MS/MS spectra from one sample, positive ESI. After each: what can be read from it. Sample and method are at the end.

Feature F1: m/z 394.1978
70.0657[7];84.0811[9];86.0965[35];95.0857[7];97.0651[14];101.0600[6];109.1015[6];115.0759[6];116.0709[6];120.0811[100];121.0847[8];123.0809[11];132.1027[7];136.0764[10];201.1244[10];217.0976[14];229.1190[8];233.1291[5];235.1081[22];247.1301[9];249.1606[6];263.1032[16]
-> Ion C19H28N3O6+, likely [M+H]+ of C19H27N3O6; structure open. (p = 0.95). RT = 2.6 min.
Structure candidates for C19H27N3O6 [M+H]+, most likely first: Phe-Asp-Ile, CCC(C)C(NC(=O)C(CC(=O)O)NC(=O)C(N)Cc1ccccc1)C(=O)O: 0.19; Phe-Asp-Leu, CC(C)CC(NC(=O)C(CC(=O)O)NC(=O)C(N)Cc1ccccc1)C(=O)O: 0.13; other: 0.68
Assigned peaks: 70.0657 C4H8N+; 84.0811 C5H10N+; 86.0965 C5H12N+; 95.0857 C7H11+; 97.0651 C6H9O+; 101.0600 C5H9O2+; 109.1015 C8H13+; 115.0759 C6H11O2+; 116.0709 C5H10NO2+; 120.0811 C8H10N+; 123.0809 C8H11O+; 132.1027 C6H14NO2+; 136.0764 C8H10NO+; 201.1244 C9H17N2O3+; 217.0976 C12H13N2O2+; 229.1190 C10H17N2O4+; 233.1291 C13H17N2O2+; 235.1081 C12H15N2O3+; 247.1301 C10H19N2O5+; 249.1606 C14H21N2O2+; 263.1032 C13H15N2O4+

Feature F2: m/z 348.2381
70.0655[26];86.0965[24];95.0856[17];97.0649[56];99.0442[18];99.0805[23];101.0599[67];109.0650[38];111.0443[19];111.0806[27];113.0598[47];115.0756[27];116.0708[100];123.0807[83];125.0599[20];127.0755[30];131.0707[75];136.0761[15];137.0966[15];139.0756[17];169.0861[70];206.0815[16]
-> Tentative composition C17H34NO6+. (p = 0.80). RT = 2.7 min.
Assigned peaks: 95.0856 C7H11+; 97.0649 C6H9O+; 99.0442 C5H7O2+; 99.0805 C6H11O+; 101.0599 C5H9O2+; 109.0650 C7H9O+; 111.0443 C6H7O2+; 111.0806 C7H11O+; 113.0598 C6H9O2+; 115.0756 C6H11O2+; 123.0807 C8H11O+; 125.0599 C7H9O2+; 127.0755 C7H11O2+; 131.0707 C6H11O3+; 137.0966 C9H13O+; 139.0756 C8H11O2+; 169.0861 C9H13O3+

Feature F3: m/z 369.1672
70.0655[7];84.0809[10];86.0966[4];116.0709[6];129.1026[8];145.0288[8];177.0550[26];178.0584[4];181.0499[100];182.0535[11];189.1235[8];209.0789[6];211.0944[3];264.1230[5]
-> Ion C17H25N2O7+, likely [M+H]+ of C17H24N2O7; structure open. This scan alone may not settle the call. (p = 0.85). RT = 2.5 min.
Structure candidates for C17H24N2O7 [M+H]+, most likely first: COc1cc(C(=O)NCCCCC(NC(C)=O)C(=O)O)cc(OC)c1O (in silico): 0.17; other: 0.83
Assigned peaks: 70.0655 C4H8N+; 84.0809 C5H10N+; 116.0709 C5H10NO2+; 129.1026 C6H13N2O+; 145.0288 C9H5O2+; 177.0550 C10H9O3+; 181.0499 C9H9O4+; 189.1235 C8H17N2O3+; 264.1230 C14H18NO4+

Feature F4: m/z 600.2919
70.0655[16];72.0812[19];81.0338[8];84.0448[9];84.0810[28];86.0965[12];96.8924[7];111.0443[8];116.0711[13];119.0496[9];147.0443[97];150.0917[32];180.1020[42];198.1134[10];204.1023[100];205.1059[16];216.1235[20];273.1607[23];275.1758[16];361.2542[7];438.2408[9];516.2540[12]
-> Ion C31H42N3O9+, likely [M+H]+ of C31H41N3O9; structure open. (p = 0.86). RT = 2.7 min.
Assigned peaks: 70.0655 C4H8N+; 72.0812 C4H10N+; 81.0338 C5H5O+; 84.0448 C4H6NO+; 84.0810 C5H10N+; 86.0965 C5H12N+; 111.0443 C6H7O2+; 116.0711 C5H10NO2+; 119.0496 C8H7O+; 147.0443 C9H7O2+; 150.0917 C9H12NO+; 180.1020 C10H14NO2+; 198.1134 C10H16NO3+; 204.1023 C12H14NO2+; 216.1235 C10H18NO4+; 273.1607 C16H21N2O2+; 275.1758 C16H23N2O2+; 361.2542 C26H33O+

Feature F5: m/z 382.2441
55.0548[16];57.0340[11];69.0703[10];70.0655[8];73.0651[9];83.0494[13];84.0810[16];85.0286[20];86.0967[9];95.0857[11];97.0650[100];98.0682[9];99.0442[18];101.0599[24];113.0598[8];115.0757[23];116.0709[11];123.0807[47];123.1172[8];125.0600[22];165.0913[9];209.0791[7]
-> Ion C17H36NO8+, likely [M+NH4]+ of C17H32O8; structure open. (p = 0.79). RT = 2.6 min.
Assigned peaks: 55.0548 C4H7+; 57.0340 C3H5O+; 69.0703 C5H9+; 73.0651 C4H9O+; 83.0494 C5H7O+; 85.0286 C4H5O2+; 95.0857 C7H11+; 97.0650 C6H9O+; 99.0442 C5H7O2+; 101.0599 C5H9O2+; 113.0598 C6H9O2+; 115.0757 C6H11O2+; 123.0807 C8H11O+; 123.1172 C9H15+; 125.0600 C7H9O2+; 165.0913 C10H13O2+

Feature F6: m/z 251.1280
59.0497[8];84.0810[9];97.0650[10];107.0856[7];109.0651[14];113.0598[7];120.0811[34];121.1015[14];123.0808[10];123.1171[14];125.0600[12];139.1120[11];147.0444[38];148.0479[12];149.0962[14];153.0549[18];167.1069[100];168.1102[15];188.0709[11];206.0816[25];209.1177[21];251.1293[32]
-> Precursor loses C2H2O to 209.1177. Small ions: 153.0549 C8H9O3+, 149.0962 C10H13O+, 139.1120 C9H15O+, 125.0600 C7H9O2+, 123.1171 C9H15+, 123.0808 C8H11O+, 121.1015 C9H13+, 120.0811 C8H10N+, 113.0598 C6H9O2+, 109.0651 C7H9O+, 107.0856 C8H11+, 97.0650 C6H9O+, 84.0810 C5H10N+, 59.0497 C3H7O+. Commonly read as 120.0811 (phenylalanine immonium), though other structures fit. RT = 2.6 min

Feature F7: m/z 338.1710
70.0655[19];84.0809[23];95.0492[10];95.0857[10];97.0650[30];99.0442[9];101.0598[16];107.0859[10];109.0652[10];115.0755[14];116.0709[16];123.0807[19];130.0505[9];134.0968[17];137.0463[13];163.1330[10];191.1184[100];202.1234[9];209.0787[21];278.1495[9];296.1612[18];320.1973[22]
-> Tentative composition C16H24N3O5+. (p = 0.59). RT = 2.6 min.
Assigned peaks: 70.0655 C4H8N+; 84.0809 C5H10N+; 95.0492 C6H7O+; 95.0857 C7H11+; 97.0650 C6H9O+; 99.0442 C5H7O2+; 101.0598 C5H9O2+; 107.0859 C8H11+; 109.0652 C7H9O+; 115.0755 C6H11O2+; 116.0709 C5H10NO2+; 123.0807 C8H11O+; 130.0505 C5H8NO3+; 134.0968 C9H12N+; 163.1330 C8H19O3+; 191.1184 C11H15N2O+; 202.1234 C13H16NO+; 278.1495 C14H20N3O3+ (C2H4O2 lost); 296.1612 C14H22N3O4+ (C2H2O lost)

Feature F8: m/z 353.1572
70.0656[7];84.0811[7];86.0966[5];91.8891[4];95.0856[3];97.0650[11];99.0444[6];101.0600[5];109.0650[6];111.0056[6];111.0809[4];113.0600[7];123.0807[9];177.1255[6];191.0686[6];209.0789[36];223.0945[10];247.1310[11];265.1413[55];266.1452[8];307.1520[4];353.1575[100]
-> Precursor loses C6H8O6 to 177.1255. Small ions: 123.0807 C8H11O+, 113.0600 C6H9O2+, 111.0809 C7H11O+, 109.0650 C7H9O+, 101.0600 C5H9O2+, 99.0444 C5H7O2+, 97.0650 C6H9O+, 95.0856 C7H11+, 86.0966 C5H12N+, 84.0811 C5H10N+, 70.0656 C4H8N+. RT = 2.6 min

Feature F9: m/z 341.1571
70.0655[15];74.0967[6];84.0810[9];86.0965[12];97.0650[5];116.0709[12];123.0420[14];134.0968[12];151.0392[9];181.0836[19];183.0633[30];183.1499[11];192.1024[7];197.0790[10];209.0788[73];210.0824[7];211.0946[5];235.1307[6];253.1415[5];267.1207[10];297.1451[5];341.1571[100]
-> Small ions: 134.0968 C9H12N+, 116.0709 C5H10NO2+, 97.0650 C6H9O+, 86.0965 C5H12N+, 84.0810 C5H10N+, 74.0967 C4H12N+, 70.0655 C4H8N+. Commonly read as 86.0965 (leucine or isoleucine immonium), 70.0655 (proline immonium), though other structures fit. RT = 2.7 min

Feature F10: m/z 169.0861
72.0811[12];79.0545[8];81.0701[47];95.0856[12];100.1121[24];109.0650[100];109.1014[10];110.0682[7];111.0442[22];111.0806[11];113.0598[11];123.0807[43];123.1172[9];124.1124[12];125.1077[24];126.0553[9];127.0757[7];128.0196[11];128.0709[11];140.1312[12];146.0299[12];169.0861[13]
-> Ion C9H13O3+, likely [M+H]+ of C9H12O3; structure open. (p = 0.79). RT = 2.7 min.
Structure candidates for C9H12O3 [M+H]+, most likely first: 3-methyl-2-(3-oxobutyl)-2H-furan-5-one, CC(=O)CCC1OC(=O)C=C1C: 0.08; 3,5-dimethyl-5-(2-oxopropyl)furan-2-one, CC(=O)CC1(C)C=C(C)C(=O)O1: 0.05; CC(=O)CCC1=C(C)COC1=O (in silico): 0.04; other: 0.83
Assigned peaks: 79.0545 C6H7+ (C3H6O3 lost); 81.0701 C6H9+ (C3H4O3 lost); 95.0856 C7H11+ (C2H2O3 lost); 109.0650 C7H9O+ (C2H4O2 lost); 111.0442 C6H7O2+ (C3H6O lost); 111.0806 C7H11O+ (C2H2O2 lost); 113.0598 C6H9O2+ (C3H4O lost); 123.0807 C8H11O+ (CH2O2 lost); 127.0757 C7H11O2+ (C2H2O lost); 169.0861 precursor

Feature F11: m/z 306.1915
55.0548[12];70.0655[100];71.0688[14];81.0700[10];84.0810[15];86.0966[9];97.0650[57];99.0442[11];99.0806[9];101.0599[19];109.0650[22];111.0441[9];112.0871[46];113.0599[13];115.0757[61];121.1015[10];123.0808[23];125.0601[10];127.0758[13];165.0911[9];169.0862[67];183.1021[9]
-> Tentative composition C14H28NO6+. This scan alone may not settle the call. (p = 0.82). RT = 2.6 min.
Assigned peaks: 55.0548 C4H7+; 70.0655 C4H8N+; 81.0700 C6H9+; 84.0810 C5H10N+; 86.0966 C5H12N+; 97.0650 C6H9O+; 99.0442 C5H7O2+; 99.0806 C6H11O+; 101.0599 C5H9O2+; 109.0650 C7H9O+; 111.0441 C6H7O2+; 113.0599 C6H9O2+; 115.0757 C6H11O2+; 121.1015 C9H13+; 123.0808 C8H11O+; 125.0601 C7H9O2+; 127.0758 C7H11O2+; 165.0911 C10H13O2+

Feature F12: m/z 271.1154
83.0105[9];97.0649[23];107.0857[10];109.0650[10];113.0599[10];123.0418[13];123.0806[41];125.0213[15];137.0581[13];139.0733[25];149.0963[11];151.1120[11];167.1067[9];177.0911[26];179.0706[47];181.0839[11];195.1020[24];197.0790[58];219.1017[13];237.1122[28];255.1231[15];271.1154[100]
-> Ion C11H20NaO6+, likely [M+Na]+ of C11H20O6; structure open. (p = 0.75). RT = 2.6 min.
Assigned peaks: 83.0105 C2H4NaO2+; 97.0649 C6H9O+; 107.0857 C8H11+; 109.0650 C7H9O+; 113.0599 C6H9O2+; 123.0418 C5H8NaO2+; 123.0806 C8H11O+; 125.0213 C4H6NaO3+; 137.0581 C6H10NaO2+; 139.0733 C6H12NaO2+; 149.0963 C10H13O+; 151.1120 C10H15O+; 167.1067 C10H15O2+; 177.0911 C11H13O2+ (H7NaO4 lost); 179.0706 C10H11O3+ (CH9NaO3 lost); 181.0839 C8H14NaO3+ (C3H6O3 lost); 195.1020 C11H15O3+ (H5NaO3 lost); 197.0790 C8H14NaO4+ (C3H6O2 lost); 271.1154 precursor

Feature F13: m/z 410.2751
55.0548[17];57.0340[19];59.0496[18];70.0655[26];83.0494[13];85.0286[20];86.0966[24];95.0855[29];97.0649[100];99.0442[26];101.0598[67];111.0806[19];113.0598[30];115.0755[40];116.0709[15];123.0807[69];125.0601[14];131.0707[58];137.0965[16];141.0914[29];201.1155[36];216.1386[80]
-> Tentative composition C19H40NO8+. (p = 0.82). RT = 2.7 min.
Assigned peaks: 55.0548 C4H7+; 57.0340 C3H5O+; 59.0496 C3H7O+; 83.0494 C5H7O+; 85.0286 C4H5O2+; 95.0855 C7H11+; 97.0649 C6H9O+; 99.0442 C5H7O2+; 101.0598 C5H9O2+; 111.0806 C7H11O+; 113.0598 C6H9O2+; 115.0755 C6H11O2+; 123.0807 C8H11O+; 125.0601 C7H9O2+; 131.0707 C6H11O3+; 137.0965 C9H13O+; 141.0914 C8H13O2+; 201.1155 C13H15NO+•; 216.1386 C14H18NO+

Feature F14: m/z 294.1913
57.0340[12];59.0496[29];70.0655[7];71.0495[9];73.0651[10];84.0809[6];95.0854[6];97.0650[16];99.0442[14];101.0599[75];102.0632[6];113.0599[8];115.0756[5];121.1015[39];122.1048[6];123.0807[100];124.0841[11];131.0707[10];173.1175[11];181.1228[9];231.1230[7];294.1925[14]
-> Ion C13H28NO6+, likely [M+NH4]+ of C13H24O6; structure open. (p = 0.77). RT = 2.6 min.
Assigned peaks: 57.0340 C3H5O+; 59.0496 C3H7O+; 71.0495 C4H7O+; 73.0651 C4H9O+; 95.0854 C7H11+; 97.0650 C6H9O+; 99.0442 C5H7O2+; 101.0599 C5H9O2+; 113.0599 C6H9O2+; 115.0756 C6H11O2+; 121.1015 C9H13+; 123.0807 C8H11O+; 131.0707 C6H11O3+; 173.1175 C9H17O3+; 181.1228 C11H17O2+; 231.1230 C11H19O5+ (C2H9NO lost); 294.1925 precursor

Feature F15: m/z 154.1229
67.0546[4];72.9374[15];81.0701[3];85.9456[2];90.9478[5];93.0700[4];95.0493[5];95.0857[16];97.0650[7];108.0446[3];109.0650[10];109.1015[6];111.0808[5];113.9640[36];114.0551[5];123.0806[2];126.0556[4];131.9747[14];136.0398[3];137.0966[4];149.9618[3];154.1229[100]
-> Tentative composition C9H16NO+. RT = 2.6 min

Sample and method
Sample origin: Mus musculus
Acquired on: Q Exactive
Study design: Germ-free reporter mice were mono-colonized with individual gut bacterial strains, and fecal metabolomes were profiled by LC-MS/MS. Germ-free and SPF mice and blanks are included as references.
Material: feces
Treatment: mono-colonized with Bacteroides vulgatus
Dataset: Mono-Colonized GF Reporter Mice
Keywords: Germ-free, Mouse
